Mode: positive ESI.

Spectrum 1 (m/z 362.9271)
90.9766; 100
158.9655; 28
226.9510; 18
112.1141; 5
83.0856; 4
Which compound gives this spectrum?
Reads as inorganic or metal-containing ion. Estimated probability 0.80. Retention time: 20.6 min.

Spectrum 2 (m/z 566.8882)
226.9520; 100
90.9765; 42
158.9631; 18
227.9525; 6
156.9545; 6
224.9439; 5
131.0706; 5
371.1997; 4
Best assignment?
Reads as inorganic or metal-containing ion. Estimated probability 0.80. Retention time: 20.6 min.

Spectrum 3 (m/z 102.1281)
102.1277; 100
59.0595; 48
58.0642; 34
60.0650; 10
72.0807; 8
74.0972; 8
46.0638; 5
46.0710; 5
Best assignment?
Ion formula C6H16N+; adduct and structure open. This scan alone may not settle the call. Retention time: 20.6 min.

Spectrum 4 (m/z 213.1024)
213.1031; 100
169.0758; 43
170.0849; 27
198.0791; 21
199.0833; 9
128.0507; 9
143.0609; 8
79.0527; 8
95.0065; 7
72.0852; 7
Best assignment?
[M+H]+ of C13H12N2O; a weak lead is Harmine, COc1ccc2c(c1)[nH]c1c(C)nccc12 or something close to it. Estimated probability 0.63. Retention time: 20.6 min.
Possible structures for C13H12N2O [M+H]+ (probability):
- Harmine, COc1ccc2c(c1)[nH]c1c(C)nccc12 (43%)
- 6-Methoxyharman, COc1ccc2[nH]c3c(C)nccc3c2c1 (10%)
- something else (47%)
Annotated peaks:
- 143.0609 = C9H7N2+ loss of C4H6O
- 169.0758 = C11H9N2+ loss of C2H4O
- 170.0849 = C11H10N2+•
- 198.0791 = C12H10N2O+•
- 213.1031 = C13H13N2O+ (precursor)

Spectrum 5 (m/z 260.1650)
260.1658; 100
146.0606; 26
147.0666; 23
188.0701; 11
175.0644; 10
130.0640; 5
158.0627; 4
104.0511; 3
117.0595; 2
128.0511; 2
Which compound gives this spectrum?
Ion formula C16H22NO2+; adduct and structure open. This scan alone may not settle the call. Retention time: 20.5 min.

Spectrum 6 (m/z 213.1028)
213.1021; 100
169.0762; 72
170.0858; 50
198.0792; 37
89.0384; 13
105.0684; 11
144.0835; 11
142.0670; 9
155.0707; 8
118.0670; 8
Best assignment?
[M+H]+ of C13H12N2O; a weak lead is Harmine, COc1ccc2c(c1)[nH]c1c(C)nccc12 or something close to it. This scan alone may not settle the call. Estimated probability 0.59. Retention time: 20.6 min.
Possible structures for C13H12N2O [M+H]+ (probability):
- Harmine, COc1ccc2c(c1)[nH]c1c(C)nccc12 (39%)
- 6-Methoxyharman, COc1ccc2[nH]c3c(C)nccc3c2c1 (9%)
- something else (52%)
Annotated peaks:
- 89.0384 = C7H5+
- 169.0762 = C11H9N2+ loss of C2H4O
- 198.0792 = C12H10N2O+•
- 213.1021 = C13H13N2O+ (precursor)

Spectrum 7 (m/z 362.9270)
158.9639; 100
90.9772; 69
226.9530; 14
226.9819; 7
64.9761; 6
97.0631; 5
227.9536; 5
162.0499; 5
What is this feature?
Probably not a sample metabolite as such: salt cluster ion, C5H5O10Na6+. Estimated probability 0.94. Retention time: 20.6 min.

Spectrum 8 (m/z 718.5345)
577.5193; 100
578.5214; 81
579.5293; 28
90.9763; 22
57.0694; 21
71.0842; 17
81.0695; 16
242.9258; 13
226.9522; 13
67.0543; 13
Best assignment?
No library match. No confident formula. By mass alone: 81.0695 C6H9+, 67.0543 C5H7+, 57.0694 C4H9+. Retention time: 20.5 min.

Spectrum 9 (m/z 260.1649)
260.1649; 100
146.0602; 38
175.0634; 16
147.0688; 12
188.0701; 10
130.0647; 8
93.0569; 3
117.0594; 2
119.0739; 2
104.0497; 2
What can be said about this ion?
[M+H]+ of C16H21NO2; best candidate, uncertain: 2-heptyl-3-hydroxy-4(1H)-Quinolone, CCCCCCCc1nc2ccccc2c(O)c1O. Likely class: Quinolines and derivatives. Estimated probability 0.69. Retention time: 20.5 min.
Possible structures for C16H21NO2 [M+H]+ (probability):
- 2-heptyl-3-hydroxy-4(1H)-Quinolone, CCCCCCCc1nc2ccccc2c(O)c1O (69%)
- something else (31%)
Annotated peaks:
- 104.0497 = C7H6N+
- 130.0647 = C9H8N+
- 146.0602 = C9H8NO+
- 147.0688 = C9H9NO+•
- 175.0634 = C10H9NO2+•
- 188.0701 = C11H10NO2+ loss of C5H12
- 260.1649 = C16H22NO2+ (precursor)

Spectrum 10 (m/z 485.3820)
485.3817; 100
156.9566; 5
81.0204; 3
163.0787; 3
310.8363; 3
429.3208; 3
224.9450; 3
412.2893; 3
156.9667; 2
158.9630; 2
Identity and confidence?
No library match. No confident formula. Mass differences fit C4H8 to 429.3208. Retention time: 20.5 min.

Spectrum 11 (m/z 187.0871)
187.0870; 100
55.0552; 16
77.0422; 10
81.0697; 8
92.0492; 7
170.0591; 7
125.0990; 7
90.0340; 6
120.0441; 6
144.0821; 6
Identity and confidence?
Ion C11H11N2O+, likely [M+H]+ of C11H10N2O; structure open. This scan alone may not settle the call. Estimated probability 0.87. Retention time: 20.5 min.
Possible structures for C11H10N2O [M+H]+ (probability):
- Deoxyvasicinone, O=c1c2ccccc2nc2n1CCC2 (14%)
- naphthalen-1-ylurea, NC(=O)Nc1cccc2ccccc12 (5%)
- 2-(3H-pyridin-2-ylideneamino)phenol, Oc1ccccc1N=C1CC=CC=N1 (3%)
- something else (78%)
Annotated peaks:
- 55.0552 = C4H7+
- 90.0340 = C6H4N+ loss of C5H7NO
- 92.0492 = C6H6N+ loss of C5H5NO
- 120.0441 = C7H6NO+ loss of C4H5N
- 187.0870 = C11H11N2O+ (precursor)

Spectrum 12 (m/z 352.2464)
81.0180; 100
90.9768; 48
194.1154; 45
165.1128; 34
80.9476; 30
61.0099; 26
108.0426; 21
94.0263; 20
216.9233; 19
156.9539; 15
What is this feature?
Ion C18H35NNaO4+, likely [M+Na]+ of C18H35NO4; structure open. This scan alone may not settle the call. Estimated probability 0.72. Retention time: 20.7 min.
Possible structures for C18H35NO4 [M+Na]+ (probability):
- CCCCCCCCC1OOC(CCCCCCCC(N)=O)O1 (in silico) (14%)
- something else (86%)
Annotated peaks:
- 81.0180 = CH5O4+
- 94.0263 = C3H5NNaO+
- 108.0426 = C4H7NNaO+
- 165.1128 = C7H17O4+
- 194.1154 = C9H17NNaO2+

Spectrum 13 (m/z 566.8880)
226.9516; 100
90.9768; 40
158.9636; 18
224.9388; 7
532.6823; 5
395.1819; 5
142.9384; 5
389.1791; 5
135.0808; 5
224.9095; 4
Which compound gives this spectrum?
Reads as inorganic or metal-containing ion. Estimated probability 0.80. Retention time: 20.6 min.

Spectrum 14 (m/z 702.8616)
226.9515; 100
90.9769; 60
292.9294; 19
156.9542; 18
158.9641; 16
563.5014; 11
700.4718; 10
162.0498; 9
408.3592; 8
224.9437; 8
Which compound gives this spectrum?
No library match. No confident formula. Retention time: 20.5 min.

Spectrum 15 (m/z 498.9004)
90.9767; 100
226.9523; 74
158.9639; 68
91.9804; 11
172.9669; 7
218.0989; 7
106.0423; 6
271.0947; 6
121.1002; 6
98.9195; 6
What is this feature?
Probably not a sample metabolite as such: salt cluster ion, C7H3O10F6Na6+. Estimated probability 0.96. Retention time: 20.6 min.

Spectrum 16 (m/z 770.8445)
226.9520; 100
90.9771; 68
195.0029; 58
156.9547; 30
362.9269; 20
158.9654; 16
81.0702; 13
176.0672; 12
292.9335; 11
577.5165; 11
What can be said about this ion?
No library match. No confident formula. By mass alone: 81.0702 C6H9+. Retention time: 20.6 min.

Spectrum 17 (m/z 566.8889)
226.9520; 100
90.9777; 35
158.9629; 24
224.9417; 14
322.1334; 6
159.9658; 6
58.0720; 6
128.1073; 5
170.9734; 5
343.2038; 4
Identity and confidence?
Reads as inorganic or metal-containing ion. Estimated probability 0.80. Retention time: 20.5 min.

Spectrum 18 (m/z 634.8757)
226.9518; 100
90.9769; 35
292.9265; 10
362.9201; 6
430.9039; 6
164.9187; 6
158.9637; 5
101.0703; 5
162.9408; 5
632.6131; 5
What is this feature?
Reads as inorganic or metal-containing ion. Estimated probability 0.65. Retention time: 20.6 min.

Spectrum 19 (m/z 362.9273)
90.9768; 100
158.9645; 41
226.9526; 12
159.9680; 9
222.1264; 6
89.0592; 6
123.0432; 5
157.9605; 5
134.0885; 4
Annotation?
Probably not a sample metabolite as such: salt cluster ion, C5H5O10Na6+. Estimated probability 0.94. Retention time: 20.6 min.

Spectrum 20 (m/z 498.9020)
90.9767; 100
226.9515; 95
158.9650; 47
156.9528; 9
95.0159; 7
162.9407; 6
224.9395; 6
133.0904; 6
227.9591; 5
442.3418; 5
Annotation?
Probably not a sample metabolite as such: salt cluster ion, C7H3O10F6Na6+. Estimated probability 0.96. Retention time: 20.6 min.

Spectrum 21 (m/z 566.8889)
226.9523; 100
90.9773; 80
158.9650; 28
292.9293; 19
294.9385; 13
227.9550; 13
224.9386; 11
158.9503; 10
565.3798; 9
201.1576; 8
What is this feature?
Reads as inorganic or metal-containing ion. Estimated probability 0.80. Retention time: 20.5 min.

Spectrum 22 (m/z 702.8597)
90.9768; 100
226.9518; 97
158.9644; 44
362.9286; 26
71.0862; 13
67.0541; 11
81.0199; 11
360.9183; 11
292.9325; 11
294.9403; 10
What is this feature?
Probably not a sample metabolite as such: salt cluster ion, C7H14O21P2Na9+. This scan alone may not settle the call. Estimated probability 0.80. Retention time: 20.6 min.

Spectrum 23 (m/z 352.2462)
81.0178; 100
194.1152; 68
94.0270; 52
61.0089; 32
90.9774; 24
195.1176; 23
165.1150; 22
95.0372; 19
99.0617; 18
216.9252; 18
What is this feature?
Ion C18H35NNaO4+, likely [M+Na]+ of C18H35NO4; structure open. This scan alone may not settle the call. Estimated probability 0.71. Retention time: 20.7 min.
Possible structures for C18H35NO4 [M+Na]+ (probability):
- CCCCCCCCC1OOC(CCCCCCCC(N)=O)O1 (in silico) (11%)
- something else (89%)
Annotated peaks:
- 81.0178 = CH5O4+
- 94.0270 = C3H5NNaO+
- 95.0372 = C5H5NO+•
- 165.1150 = C10H15NO+•
- 194.1152 = C9H17NNaO2+

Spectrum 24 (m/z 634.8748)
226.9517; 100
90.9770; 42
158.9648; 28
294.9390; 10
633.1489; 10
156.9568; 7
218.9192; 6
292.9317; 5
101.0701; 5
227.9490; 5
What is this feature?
Reads as inorganic or metal-containing ion. Estimated probability 0.80. Retention time: 20.7 min.

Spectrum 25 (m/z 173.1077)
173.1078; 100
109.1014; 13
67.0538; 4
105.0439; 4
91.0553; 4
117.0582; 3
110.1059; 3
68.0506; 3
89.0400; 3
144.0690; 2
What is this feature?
Tentative composition C11H13N2+. Retention time: 20.6 min.

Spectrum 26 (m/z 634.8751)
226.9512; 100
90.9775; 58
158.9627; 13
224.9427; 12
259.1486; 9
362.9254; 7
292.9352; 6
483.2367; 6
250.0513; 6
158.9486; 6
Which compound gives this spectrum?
Reads as inorganic or metal-containing ion. Estimated probability 0.80. Retention time: 20.5 min.

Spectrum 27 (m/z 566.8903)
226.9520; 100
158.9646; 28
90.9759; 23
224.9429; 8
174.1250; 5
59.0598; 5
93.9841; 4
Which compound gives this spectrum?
Reads as inorganic or metal-containing ion. Estimated probability 0.80. Retention time: 20.5 min.

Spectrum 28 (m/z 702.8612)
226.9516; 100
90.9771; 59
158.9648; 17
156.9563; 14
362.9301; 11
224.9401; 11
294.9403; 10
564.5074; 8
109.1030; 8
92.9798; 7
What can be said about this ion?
Probably not a sample metabolite as such: salt cluster ion, C7H14O21P2Na9+. This scan alone may not settle the call. Estimated probability 0.76. Retention time: 20.6 min.

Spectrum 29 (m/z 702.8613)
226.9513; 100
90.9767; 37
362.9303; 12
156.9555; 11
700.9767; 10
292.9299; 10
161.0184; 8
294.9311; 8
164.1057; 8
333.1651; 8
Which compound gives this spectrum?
Probably not a sample metabolite as such: salt cluster ion, C7H14O21P2Na9+. This scan alone may not settle the call. Estimated probability 0.80. Retention time: 20.6 min.

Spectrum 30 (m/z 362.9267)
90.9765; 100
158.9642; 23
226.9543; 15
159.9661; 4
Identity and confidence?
Probably not a sample metabolite as such: salt cluster ion, C5H5O10Na6+. Estimated probability 0.94. Retention time: 20.6 min.

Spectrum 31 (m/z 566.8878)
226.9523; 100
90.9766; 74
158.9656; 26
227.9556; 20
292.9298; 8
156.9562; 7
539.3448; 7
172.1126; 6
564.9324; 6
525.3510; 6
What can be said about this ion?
Reads as inorganic or metal-containing ion. Estimated probability 0.80. Retention time: 20.6 min.

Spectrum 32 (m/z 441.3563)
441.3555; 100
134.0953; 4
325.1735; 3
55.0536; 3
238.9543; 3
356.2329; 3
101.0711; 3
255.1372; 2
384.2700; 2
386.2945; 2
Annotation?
Tentative composition C24H50NaO5+. Another ion of the same compound would help confirm this. Retention time: 20.6 min.

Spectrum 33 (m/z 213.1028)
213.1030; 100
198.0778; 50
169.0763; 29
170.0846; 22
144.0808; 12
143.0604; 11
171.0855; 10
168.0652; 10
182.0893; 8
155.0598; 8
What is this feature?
Ion formula C13H13N2O+; adduct and structure open. This scan alone may not settle the call. Retention time: 20.6 min.

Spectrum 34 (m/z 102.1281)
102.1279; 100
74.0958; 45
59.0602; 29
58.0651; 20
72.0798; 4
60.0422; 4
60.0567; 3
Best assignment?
Ion C6H16N+, likely [M+H]+ of C6H15N; structure open. Likely class: Organonitrogen compounds. This scan alone may not settle the call. Estimated probability 0.89. Retention time: 20.5 min.
Possible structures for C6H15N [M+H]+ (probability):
- Triethylamine, CCN(CC)CC (37%)
- hexylamine, CCCCCCN (20%)
- methanidyl(pentan-2-yl)azanium, [CH2-][NH2+]C(C)CCC (4%)
- something else (39%)
Annotated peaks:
- 58.0651 = C3H8N+ loss of C3H8
- 74.0958 = C4H12N+ loss of C2H4
- 102.1279 = C6H16N+ (precursor)

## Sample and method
Sample origin: Pseudomonas aeruginosa
MS platform: timsTOF Pro
Strain: isolate CH2690
Medium: LB medium
Method: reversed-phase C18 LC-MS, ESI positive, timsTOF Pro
Material: bacterial cell pellet
Time: grown to OD600 about 2
Extract: methanol
Data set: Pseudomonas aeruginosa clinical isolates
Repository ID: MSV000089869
